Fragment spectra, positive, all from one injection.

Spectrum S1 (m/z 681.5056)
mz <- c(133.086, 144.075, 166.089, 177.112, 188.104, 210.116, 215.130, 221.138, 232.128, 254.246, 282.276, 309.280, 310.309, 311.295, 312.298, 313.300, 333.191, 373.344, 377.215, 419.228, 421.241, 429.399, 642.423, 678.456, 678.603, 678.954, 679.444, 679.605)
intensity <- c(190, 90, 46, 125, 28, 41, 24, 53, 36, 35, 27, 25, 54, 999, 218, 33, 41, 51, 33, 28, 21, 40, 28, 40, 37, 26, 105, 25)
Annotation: Best ion formula, uncertain: C36H73O11+. Another ion of the same compound would help confirm this. Confidence 0.51. Eluted at 10.7 min.
Peak assignments: 133.086 C6H13O3+; 177.112 C8H17O4+; 221.138 C10H21O5+; 311.295 C20H39O2+; 333.191 C16H29O7+; 373.344 C26H45O+

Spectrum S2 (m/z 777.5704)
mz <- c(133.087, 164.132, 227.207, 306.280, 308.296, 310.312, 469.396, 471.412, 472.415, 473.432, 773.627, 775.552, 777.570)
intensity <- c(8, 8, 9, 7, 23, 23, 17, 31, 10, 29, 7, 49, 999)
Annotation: The ion is C40H82NaO12+. Another ion of the same compound would help confirm this. Eluted at 11.1 min.

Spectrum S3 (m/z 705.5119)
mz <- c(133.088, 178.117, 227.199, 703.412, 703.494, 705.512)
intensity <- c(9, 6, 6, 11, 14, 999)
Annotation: The ion is C36H74NaO11+. Another ion of the same compound would help confirm this. Eluted at 10.2 min.

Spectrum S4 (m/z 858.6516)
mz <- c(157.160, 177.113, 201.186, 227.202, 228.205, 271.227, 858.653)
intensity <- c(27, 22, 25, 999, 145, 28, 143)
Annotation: Tentatively CCCCCCCCCCCC(=O)OCCOCCOCCOCCOCCOCCOCCOCCOCCOCCOCCOCCOCCCCCCCC or a related isomer (C44H88O14, [M+NH4]+). Class: Fatty Acyls. Confidence 0.66. Eluted at 10.9 min.
Possible structures for C44H88O14 [M+NH4]+ (probability): CCCCCCCCCCCC(=O)OCCOCCOCCOCCOCCOCCOCCOCCOCCOCCOCCOCCOCCCCCCCC (66%); something else (34%)
Peak assignments: 227.202 C14H27O2+; 858.653 precursor

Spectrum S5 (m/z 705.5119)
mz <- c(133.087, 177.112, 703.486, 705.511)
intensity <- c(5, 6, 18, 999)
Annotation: The ion is C36H74NaO11+. Another ion of the same compound would help confirm this. Eluted at 10.3 min.

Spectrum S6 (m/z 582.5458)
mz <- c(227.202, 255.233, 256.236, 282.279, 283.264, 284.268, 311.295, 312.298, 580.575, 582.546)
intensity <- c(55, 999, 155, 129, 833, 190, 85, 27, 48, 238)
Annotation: Best ion formula, uncertain: C36H72NO4+. Class: Fatty Acyls. Confidence 0.82. Eluted at 11.1 min.
Peak assignments: 227.202 C14H27O2+; 255.233 C16H31O2+; 282.279 C18H36NO+; 283.264 C18H35O2+; 311.295 C20H39O2+; 582.546 precursor

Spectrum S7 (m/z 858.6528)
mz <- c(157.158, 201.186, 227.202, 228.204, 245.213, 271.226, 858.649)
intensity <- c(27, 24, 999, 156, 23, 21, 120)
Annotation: Tentatively CCCCCCCCCCCC(=O)OCCOCCOCCOCCOCCOCCOCCOCCOCCOCCOCCOCCOCCCCCCCC or a related isomer (C44H88O14, [M+NH4]+). Class: Fatty Acyls. Confidence 0.66. Eluted at 10.9 min.
Possible structures for C44H88O14 [M+NH4]+ (probability): CCCCCCCCCCCC(=O)OCCOCCOCCOCCOCCOCCOCCOCCOCCOCCOCCOCCOCCCCCCCC (66%); something else (34%)
Peak assignments: 227.202 C14H27O2+; 858.649 precursor

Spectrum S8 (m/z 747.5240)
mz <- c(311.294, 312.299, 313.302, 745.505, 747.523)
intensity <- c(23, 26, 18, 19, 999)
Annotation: Best ion formula, uncertain: C38H76NaO12+. Confidence 0.72. Eluted at 10.6 min.
Possible structures for C38H76O12 [M+Na]+ (probability): CCCCCCCCCCCCCCCCCC(=O)OCCOCCOCCOCCOCCOCCOCCOCCOCCOCCO (41%); something else (59%)
Peak assignments: 311.294 C20H39O2+; 747.523 precursor

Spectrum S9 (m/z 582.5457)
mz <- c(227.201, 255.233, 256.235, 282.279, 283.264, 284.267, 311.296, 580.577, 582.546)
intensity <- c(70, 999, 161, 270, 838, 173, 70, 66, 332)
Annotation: Best ion formula, uncertain: C36H72NO4+. Class: Fatty Acyls. Confidence 0.82. Eluted at 11.1 min.
Peak assignments: 227.201 C14H27O2+; 255.233 C16H31O2+; 282.279 C18H36NO+; 283.264 C18H35O2+; 311.296 C20H39O2+; 582.546 precursor

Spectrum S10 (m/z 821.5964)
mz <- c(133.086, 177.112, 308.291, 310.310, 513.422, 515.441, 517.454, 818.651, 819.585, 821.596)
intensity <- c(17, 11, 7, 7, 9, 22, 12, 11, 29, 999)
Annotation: The ion is C42H86NaO13+. Another ion of the same compound would help confirm this. Eluted at 11.1 min.

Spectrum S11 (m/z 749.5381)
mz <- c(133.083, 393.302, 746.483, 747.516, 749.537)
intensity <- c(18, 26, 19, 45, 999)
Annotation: Best ion formula, uncertain: C38H78NaO12+. Another ion of the same compound would help confirm this. Eluted at 10.3 min.

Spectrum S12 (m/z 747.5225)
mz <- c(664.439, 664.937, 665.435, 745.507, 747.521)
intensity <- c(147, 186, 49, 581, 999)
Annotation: Best ion formula, uncertain: C38H76NaO12+. This scan alone may not settle the call. Eluted at 10.7 min.

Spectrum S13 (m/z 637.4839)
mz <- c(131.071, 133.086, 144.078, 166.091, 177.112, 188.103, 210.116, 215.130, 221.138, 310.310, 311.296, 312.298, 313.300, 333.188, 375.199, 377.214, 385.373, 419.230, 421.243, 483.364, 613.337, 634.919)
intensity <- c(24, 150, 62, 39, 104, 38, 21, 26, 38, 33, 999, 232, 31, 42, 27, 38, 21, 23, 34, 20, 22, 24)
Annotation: Tentatively CCCCCCCCCCCCCCCCCC(=O)OCCOCCOCCOCCOCCOCCOCCOCCO or a related isomer (C34H68O10, [M+H]+). Class: Fatty Acyls. Confidence 0.60. Eluted at 10.7 min.
Possible structures for C34H68O10 [M+H]+ (probability): CCCCCCCCCCCCCCCCCC(=O)OCCOCCOCCOCCOCCOCCOCCOCCO (60%); something else (40%)
Peak assignments: 311.296 C20H39O2+

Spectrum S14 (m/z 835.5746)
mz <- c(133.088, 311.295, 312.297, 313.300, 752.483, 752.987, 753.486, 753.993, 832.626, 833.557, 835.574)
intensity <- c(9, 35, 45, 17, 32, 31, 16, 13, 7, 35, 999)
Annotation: Best ion formula, uncertain: C42H84NaO14+. This scan alone may not settle the call. Eluted at 10.6 min.

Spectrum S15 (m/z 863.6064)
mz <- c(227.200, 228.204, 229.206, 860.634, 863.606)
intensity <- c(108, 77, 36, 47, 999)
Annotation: The ion is C44H88NaO14+. Another ion of the same compound would help confirm this. Eluted at 10.9 min.

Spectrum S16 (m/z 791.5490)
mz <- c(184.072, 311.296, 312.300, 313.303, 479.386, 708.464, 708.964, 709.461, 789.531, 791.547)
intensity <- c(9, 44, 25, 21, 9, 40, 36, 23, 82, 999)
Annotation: The ion is C40H80NaO13+. Another ion of the same compound would help confirm this. Eluted at 10.6 min.

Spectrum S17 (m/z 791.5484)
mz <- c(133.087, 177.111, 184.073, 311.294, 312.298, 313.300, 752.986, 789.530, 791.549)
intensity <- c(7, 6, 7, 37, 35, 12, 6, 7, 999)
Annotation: Tentatively CCCCCCCCCCCCCCCCCC(=O)OCCOCCOCCOCCOCCOCCOCCOCCOCCOCCOCCO or a related isomer (C40H80O13, [M+Na]+). Another ion of the same compound would help confirm this. Confidence 0.62. Eluted at 10.5 min.
Peak assignments: 133.087 C6H13O3+; 177.111 C8H17O4+; 311.294 C20H39O2+; 791.549 precursor

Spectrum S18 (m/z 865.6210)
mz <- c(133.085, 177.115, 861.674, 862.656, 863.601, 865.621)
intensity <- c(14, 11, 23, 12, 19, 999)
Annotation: Best ion formula, uncertain: C44H90NaO14+. Another ion of the same compound would help confirm this. Eluted at 11.0 min.

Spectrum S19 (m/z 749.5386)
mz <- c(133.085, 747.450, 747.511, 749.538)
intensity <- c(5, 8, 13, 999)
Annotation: The ion is C38H78NaO12+. Another ion of the same compound would help confirm this. Eluted at 10.2 min.

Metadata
Study organism: Homo sapiens
Acquired on: maXis
Sample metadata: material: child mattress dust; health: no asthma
Study: Mattress Dust
